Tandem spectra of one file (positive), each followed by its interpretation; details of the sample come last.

dict(id=1, precursor_mz=571.3086, MZ=np.array([86.095,98.059,110.071,115.086,120.080,133.060,197.128,198.124,213.088,215.139,216.098,216.143,217.082,217.132,226.118,230.114,231.117,234.108,243.133,244.133,245.129,314.171,329.182,331.161,342.203,428.215,470.240,571.307]), RelativeIntensity=np.array([5.5,2.3,3.4,2.3,15.7,2.6,3.6,2.9,4.4,23.4,4.3,2.4,3.3,9.4,6.4,100.0,8.9,2.5,11.4,2.1,14.1,2.7,7.3,15.1,6.5,15.0,2.1,4.8]), ann=["C5H12N+","","","","C8H10N+","","","","","C10H19N2O3+","C8H14N3O4+","","","C13H17N2O+","C10H16N3O3+","C9H16N3O4+","","","","","","","","","","","","precursor"])
Result: Tentatively CCC(C)C(NC(=O)C(N)CCC(=O)O)C(=O)NC(C(=O)N1CCCC1C(=O)NC(CC(N)=O)C(=O)O)C(C)C or a related isomer (C25H42N6O9, [M+H]+). Observed at 2.1 min.

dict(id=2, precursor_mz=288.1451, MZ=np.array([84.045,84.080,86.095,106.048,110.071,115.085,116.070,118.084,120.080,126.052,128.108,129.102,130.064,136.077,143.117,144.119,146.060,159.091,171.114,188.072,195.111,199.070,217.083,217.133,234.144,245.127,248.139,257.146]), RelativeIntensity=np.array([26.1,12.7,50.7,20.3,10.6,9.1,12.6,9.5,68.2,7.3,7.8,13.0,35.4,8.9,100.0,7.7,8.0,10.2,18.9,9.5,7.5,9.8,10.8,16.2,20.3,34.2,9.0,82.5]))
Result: Small ions: 116.070 C5H10NO2+, 115.085 C5H11N2O+, 106.048 C3H8NO3+, 86.095 C5H12N+, 84.080 C5H10N+, 84.045 C4H6NO+. Often a marker: 86.095 (leucine or isoleucine immonium), 84.045 (glutamate or glutamine fragment); isomers are possible. No formula scored well. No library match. Observed at 1.3 min.

dict(id=3, precursor_mz=352.1870, MZ=np.array([84.079,86.095,91.049,110.071,120.081,123.045,129.101,136.076,138.053,143.118,144.120,147.044,165.055,171.113,177.090,182.080,183.081,185.092,197.127,222.124,244.158,253.153,268.133,336.188,337.150,341.217,350.205,352.184]), RelativeIntensity=np.array([4.8,28.9,3.2,15.5,2.3,3.2,3.1,28.8,4.1,100.0,9.3,4.3,11.8,29.3,2.1,38.0,5.2,3.8,2.9,7.5,3.3,5.4,2.9,2.6,6.9,2.6,37.6,2.3]), ann=["C5H10N+","C5H12N+","","C5H8N3+","","","","C8H10NO+","C7H8NO2+","C7H15N2O+","","C9H7O2+","C9H9O3+","C8H15N2O2+","","C9H12NO3+","","","","C11H16N3O2+","","C13H21N2O3+ loss of C4H5NO2","","","","","","precursor"])
Result: Tentatively Gly-Leu-Tyr, CC(C)CC(NC(=O)CN)C(=O)NC(Cc1ccc(O)cc1)C(=O)O or a related isomer (C17H25N3O5, [M+H]+). Observed at 1.6 min.
Chance of each structure for C17H25N3O5 [M+H]+: Gly-Leu-Tyr, CC(C)CC(NC(=O)CN)C(=O)NC(Cc1ccc(O)cc1)C(=O)O: 0.29 | Gly-Ile-Tyr, CCC(C)C(NC(=O)CN)C(=O)NC(Cc1ccc(O)cc1)C(=O)O: 0.16 | something else: 0.55

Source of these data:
Species: Escherichia coli
Acquired on: maXis 4G
Material: culture supernatant
Extract: solid-phase extraction, methanol eluate
Medium: tryptic soy broth
Dataset: AMG Bloom Attack
